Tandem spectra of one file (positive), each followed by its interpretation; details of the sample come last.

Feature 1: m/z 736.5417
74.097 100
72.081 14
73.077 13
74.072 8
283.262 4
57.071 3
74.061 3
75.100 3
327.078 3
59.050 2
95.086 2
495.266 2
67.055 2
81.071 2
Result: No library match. No formula scored well. By mass alone: 74.097 C4H12N+, 74.072 C2H8N3+, 73.077 C3H9N2+, 72.081 C4H10N+. Retention 5.1 min.

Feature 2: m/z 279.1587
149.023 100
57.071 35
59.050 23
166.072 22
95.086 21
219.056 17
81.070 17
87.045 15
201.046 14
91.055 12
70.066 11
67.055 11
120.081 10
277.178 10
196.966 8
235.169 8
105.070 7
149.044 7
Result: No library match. No formula scored well. By mass alone: 120.081 C8H10N+, 105.070 C8H9+, 95.086 C7H11+, 91.055 C7H7+, 87.045 C4H7O2+, 81.070 C6H9+, 70.066 C4H8N+, 67.055 C5H7+, 59.050 C3H7O+. Retention 5.3 min.

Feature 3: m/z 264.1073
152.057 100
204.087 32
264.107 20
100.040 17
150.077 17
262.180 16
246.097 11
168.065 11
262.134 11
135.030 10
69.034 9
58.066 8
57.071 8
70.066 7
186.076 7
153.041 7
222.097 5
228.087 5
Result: Tentative composition C10H18NO7+. The call may need more than this one scan. Retention 5.5 min.

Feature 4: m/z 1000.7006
173.132 100 C13H17+
131.086 23 C10H11+
255.210 21 C19H27+
185.132 16 C14H17+
174.136 10
683.465 9 C45H63O5+
143.085 5 C11H11+
401.267 5
684.469 3
256.214 3
159.117 3
133.101 2
Result: Tentative composition C65H94NO7+. Retention 5.3 min.
Structure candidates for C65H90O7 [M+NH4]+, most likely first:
0.45 CC(C)c1ccc2c(c1)CCC1C(C)(C(=O)OCC(CO)(COC(=O)C3(C)CCCC4(C)c5ccc(C(C)C)cc5CCC34)COC(=O)C3(C)CCCC4(C)c5ccc(C(C)C)cc5CCC34)CCCC21C
0.04 CC(C)c1ccc2c(c1)CCC1CC(C)(C(=O)OCC(CO)(COC(=O)C3(C)CCCC4(C)c5ccc(C(C)C)cc5CCC34)COC(=O)C3(C)CCCC4(C)c5ccc(C(C)C)cc5CCC34)CCC21C
0.51 none of these

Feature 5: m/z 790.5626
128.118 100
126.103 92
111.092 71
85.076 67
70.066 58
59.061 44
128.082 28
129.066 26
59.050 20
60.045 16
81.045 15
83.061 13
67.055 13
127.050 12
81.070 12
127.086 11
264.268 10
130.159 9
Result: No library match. No formula scored well. By mass alone: 130.159 C8H20N+, 129.066 C5H9N2O2+, 128.118 C6H14N3+, 128.082 C5H10N3O+, 127.050 C5H7N2O2+, 126.103 C6H12N3+, 111.092 C6H11N2+, 85.076 C4H9N2+, 83.061 C4H7N2+, 81.070 C6H9+, 81.045 C4H5N2+, 70.066 C4H8N+, 67.055 C5H7+, 60.045 C2H6NO+, 59.061 C2H7N2+, 59.050 C3H7O+. Often a marker: 70.066 (proline immonium); isomers are possible. Retention 5.2 min.

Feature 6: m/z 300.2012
89.060 100 C4H9O2+
283.174 73 C12H27O7+ loss of NH3
133.086 46 C6H13O3+
177.113 24
103.039 17 C4H7O3+
298.347 15
87.045 14 C4H7O2+
284.178 10
110.072 10
70.066 9
57.071 8 C4H9+
175.098 8
298.310 8
95.086 8 C7H11+
56.050 7
112.087 5
60.056 5
136.087 5
Result: [M+NH4]+ of C12H26O7; best candidate, uncertain: Hexaethylene glycol, OCCOCCOCCOCCOCCOCCO. Retention 5.3 min.
Structure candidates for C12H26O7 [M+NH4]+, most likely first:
0.58 Hexaethylene glycol, OCCOCCOCCOCCOCCOCCO
0.03 COC(COCCOCCOCC(OC)OC)OC
0.39 none of these

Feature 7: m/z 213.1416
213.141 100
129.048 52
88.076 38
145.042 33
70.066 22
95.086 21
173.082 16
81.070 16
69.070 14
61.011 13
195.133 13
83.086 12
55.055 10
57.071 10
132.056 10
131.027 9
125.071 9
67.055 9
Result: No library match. No formula scored well. Losses from the precursor: H2O to 195.133. By mass alone: 95.086 C7H11+, 83.086 C6H11+, 81.070 C6H9+, 70.066 C4H8N+, 69.070 C5H9+, 67.055 C5H7+, 57.071 C4H9+. Often a marker: 70.066 (proline immonium); isomers are possible. Retention 5.0 min.

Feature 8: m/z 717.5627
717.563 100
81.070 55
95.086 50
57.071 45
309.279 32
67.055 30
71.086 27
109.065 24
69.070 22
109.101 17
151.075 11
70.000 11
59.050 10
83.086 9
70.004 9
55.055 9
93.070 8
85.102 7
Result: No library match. Ranked ion formulas (unconfirmed): C39H77N2O9+ (92% of fragment height). By mass alone: 109.101 C8H13+, 109.065 C7H9O+, 95.086 C7H11+, 93.070 C7H9+, 85.102 C6H13+, 83.086 C6H11+, 81.070 C6H9+, 71.086 C5H11+, 69.070 C5H9+, 67.055 C5H7+, 59.050 C3H7O+, 57.071 C4H9+, 55.055 C4H7+. Retention 5.3 min.

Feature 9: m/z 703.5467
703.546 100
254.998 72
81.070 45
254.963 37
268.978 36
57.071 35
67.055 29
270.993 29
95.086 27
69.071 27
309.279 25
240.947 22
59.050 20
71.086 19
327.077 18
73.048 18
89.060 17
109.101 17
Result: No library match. No formula scored well. By mass alone: 109.101 C8H13+, 95.086 C7H11+, 89.060 C4H9O2+, 81.070 C6H9+, 71.086 C5H11+, 69.071 C5H9+, 67.055 C5H7+, 59.050 C3H7O+, 57.071 C4H9+. Often a marker: 89.060 (polyethylene glycol unit); isomers are possible. Retention 5.2 min.

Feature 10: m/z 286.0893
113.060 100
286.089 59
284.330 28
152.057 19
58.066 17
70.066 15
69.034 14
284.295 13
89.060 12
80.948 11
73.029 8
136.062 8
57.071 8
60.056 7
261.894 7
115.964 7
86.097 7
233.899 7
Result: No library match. Ranked ion formulas (unconfirmed): C16H16NO2S+ (41% of fragment height). By mass alone: 113.060 C6H9O2+, 89.060 C4H9O2+, 86.097 C5H12N+, 73.029 C3H5O2+, 70.066 C4H8N+, 69.034 C4H5O+, 57.071 C4H9+. Retention 5.5 min.

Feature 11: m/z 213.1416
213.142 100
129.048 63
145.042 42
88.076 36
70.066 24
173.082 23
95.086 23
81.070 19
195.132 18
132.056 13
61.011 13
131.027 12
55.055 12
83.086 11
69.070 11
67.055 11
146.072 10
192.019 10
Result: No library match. No formula scored well. Losses from the precursor: H2O to 195.132. By mass alone: 95.086 C7H11+, 83.086 C6H11+, 81.070 C6H9+, 70.066 C4H8N+, 69.070 C5H9+, 67.055 C5H7+. Often a marker: 70.066 (proline immonium); isomers are possible. Retention 5.4 min.

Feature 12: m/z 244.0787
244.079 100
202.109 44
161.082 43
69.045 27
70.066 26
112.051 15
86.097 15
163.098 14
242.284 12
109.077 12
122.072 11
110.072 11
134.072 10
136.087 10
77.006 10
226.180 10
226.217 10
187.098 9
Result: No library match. No formula scored well. By mass alone: 163.098 C8H11N4+, 161.082 C8H9N4+, 136.087 C7H10N3+, 86.097 C5H12N+, 70.066 C4H8N+. Often a marker: 86.097 (leucine or isoleucine immonium), 70.066 (proline immonium); isomers are possible. Retention 5.5 min.

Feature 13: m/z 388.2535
89.060 100 C4H9O2+ (*CCOCCO)
133.086 52 C6H13O3+ (*CCOCCOCCO)
171.014 44 C3H7O8+
371.226 41
153.003 34 C3H5O7+
173.009 30
177.112 21 C8H17O4+ (*CCOCCOCCOCCO)
157.014 20 C6H5O5+
87.045 20 C4H7O2+
155.019 17 C3H7O7+
137.008 13 C3H5O6+
154.999 13
253.145 13
363.273 12
69.071 11 C5H9+
207.101 10 C12H15O3+
276.161 10
177.126 7
Result: [M+NH4]+ of C16H34O9, probably Octaethylene glycol, OCCOCCOCCOCCOCCOCCOCCOCCO. Retention 5.3 min.
Structure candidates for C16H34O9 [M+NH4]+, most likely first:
0.83 Octaethylene glycol, OCCOCCOCCOCCOCCOCCOCCOCCO
0.17 none of these

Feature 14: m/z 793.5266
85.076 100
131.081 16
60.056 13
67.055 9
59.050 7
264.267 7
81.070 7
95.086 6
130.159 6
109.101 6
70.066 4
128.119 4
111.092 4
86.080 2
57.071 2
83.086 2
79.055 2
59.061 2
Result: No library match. No formula scored well. By mass alone: 131.081 C5H11N2O2+, 130.159 C8H20N+, 109.101 C8H13+, 95.086 C7H11+, 85.076 C4H9N2+, 81.070 C6H9+, 67.055 C5H7+, 59.050 C3H7O+. Retention 5.4 min.

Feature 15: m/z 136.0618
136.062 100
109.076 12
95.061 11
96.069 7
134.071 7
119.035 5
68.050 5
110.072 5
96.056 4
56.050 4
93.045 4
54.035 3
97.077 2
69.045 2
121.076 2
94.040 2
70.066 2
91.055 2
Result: The ion is C5H6N5+. Retention 5.3 min.

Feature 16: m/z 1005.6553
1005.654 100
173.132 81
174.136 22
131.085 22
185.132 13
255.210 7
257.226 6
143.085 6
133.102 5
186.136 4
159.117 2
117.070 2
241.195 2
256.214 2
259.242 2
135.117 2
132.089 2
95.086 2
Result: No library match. No formula scored well. By mass alone: 173.132 C13H17+, 143.085 C11H11+, 133.102 C10H13+, 131.085 C10H11+. Retention 5.2 min.

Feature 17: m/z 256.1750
239.154 100
89.060 67 C4H9O2+
87.045 35 C4H7O2+
133.085 29 C6H13O3+
69.070 29 C5H9+
57.070 28 C4H9+
95.086 26 C7H11+
81.070 22 C6H9+
134.071 21
55.055 20 C4H7+
214.108 20
110.071 19
70.066 19
175.098 19
173.082 19
83.086 18 C6H11+
67.055 18 C5H7+
136.087 16
Result: The ion is C10H26NO6+. This ion alone may not settle the call. Retention 5.2 min.

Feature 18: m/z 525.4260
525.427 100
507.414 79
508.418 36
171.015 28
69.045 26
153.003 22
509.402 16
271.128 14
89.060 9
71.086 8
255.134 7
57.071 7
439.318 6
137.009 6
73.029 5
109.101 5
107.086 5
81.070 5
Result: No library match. No formula scored well. By mass alone: 109.101 C8H13+, 107.086 C8H11+, 89.060 C4H9O2+, 81.070 C6H9+, 73.029 C3H5O2+, 71.086 C5H11+, 69.045 C3H5N2+, 57.071 C4H9+. Retention 5.0 min.

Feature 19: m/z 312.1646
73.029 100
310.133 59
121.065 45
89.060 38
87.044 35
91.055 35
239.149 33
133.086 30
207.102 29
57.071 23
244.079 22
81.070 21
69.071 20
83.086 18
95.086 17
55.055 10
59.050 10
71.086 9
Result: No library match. No formula scored well. By mass alone: 121.065 C8H9O+, 95.086 C7H11+, 91.055 C7H7+, 89.060 C4H9O2+, 87.044 C4H7O2+, 83.086 C6H11+, 81.070 C6H9+, 73.029 C3H5O2+, 71.086 C5H11+, 69.071 C5H9+, 59.050 C3H7O+, 57.071 C4H9+. Often a marker: 91.055 (benzyl or tropylium), 89.060 (polyethylene glycol unit); isomers are possible. Retention 5.3 min.

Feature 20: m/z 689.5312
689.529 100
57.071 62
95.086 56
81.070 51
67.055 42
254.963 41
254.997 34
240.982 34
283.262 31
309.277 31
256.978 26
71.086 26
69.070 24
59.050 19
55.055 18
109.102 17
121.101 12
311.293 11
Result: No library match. No formula scored well. By mass alone: 121.101 C9H13+, 109.102 C8H13+, 95.086 C7H11+, 81.070 C6H9+, 71.086 C5H11+, 69.070 C5H9+, 67.055 C5H7+, 59.050 C3H7O+, 57.071 C4H9+, 55.055 C4H7+. Retention 5.0 min.

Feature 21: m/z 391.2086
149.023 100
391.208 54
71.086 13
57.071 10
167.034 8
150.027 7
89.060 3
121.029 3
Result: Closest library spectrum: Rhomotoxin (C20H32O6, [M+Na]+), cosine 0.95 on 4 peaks; too weak to name it. Ranked ion formulas (unconfirmed): C20H32NaO6+ (77% of fragment height). By mass alone: 71.086 C5H11+. Retention 5.3 min.

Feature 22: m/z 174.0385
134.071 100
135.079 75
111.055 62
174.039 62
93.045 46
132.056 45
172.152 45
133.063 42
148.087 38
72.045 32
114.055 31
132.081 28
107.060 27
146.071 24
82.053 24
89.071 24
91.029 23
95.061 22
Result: Tentative composition C5H5N5NaO+. This ion alone may not settle the call. Some main peaks are unassigned, so the spectrum may be mixed. Retention 5.4 min.

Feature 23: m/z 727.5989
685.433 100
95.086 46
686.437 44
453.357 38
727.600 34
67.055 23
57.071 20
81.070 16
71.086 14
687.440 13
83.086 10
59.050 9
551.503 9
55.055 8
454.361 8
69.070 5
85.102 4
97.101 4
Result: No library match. No formula scored well. By mass alone: 95.086 C7H11+, 83.086 C6H11+, 81.070 C6H9+, 71.086 C5H11+, 69.070 C5H9+, 67.055 C5H7+, 59.050 C3H7O+, 55.055 C4H7+. Retention 5.3 min.

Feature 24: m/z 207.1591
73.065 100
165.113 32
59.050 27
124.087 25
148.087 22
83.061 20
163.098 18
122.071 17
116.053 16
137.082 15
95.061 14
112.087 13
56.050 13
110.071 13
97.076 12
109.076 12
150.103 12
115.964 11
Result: Tentative composition C10H23O4+. The call may need more than this one scan. Retention 5.4 min.

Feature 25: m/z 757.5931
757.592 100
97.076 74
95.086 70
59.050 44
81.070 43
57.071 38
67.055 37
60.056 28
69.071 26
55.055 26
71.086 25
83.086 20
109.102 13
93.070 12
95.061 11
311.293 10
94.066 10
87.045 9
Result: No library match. Ranked ion formulas (unconfirmed): C42H81N2O9+ (88% of fragment height). If C42H81N2O9+: fragment formulas: 109.102 C8H13+, 97.076 C5H9N2+, 95.086 C7H11+, 95.061 C5H7N2+, 94.066 C6H8N+, 93.070 C7H9+, 87.045 C4H7O2+, 83.086 C6H11+, 81.070 C6H9+, 71.086 C5H11+, 69.071 C5H9+, 67.055 C5H7+, 59.050 C3H7O+, 57.071 C4H9+, 55.055 C4H7+. Retention 5.4 min.

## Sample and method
Instrument: Q Exactive
Method: C8 column, positive mode, Q Exactive
Run type: blank
Study: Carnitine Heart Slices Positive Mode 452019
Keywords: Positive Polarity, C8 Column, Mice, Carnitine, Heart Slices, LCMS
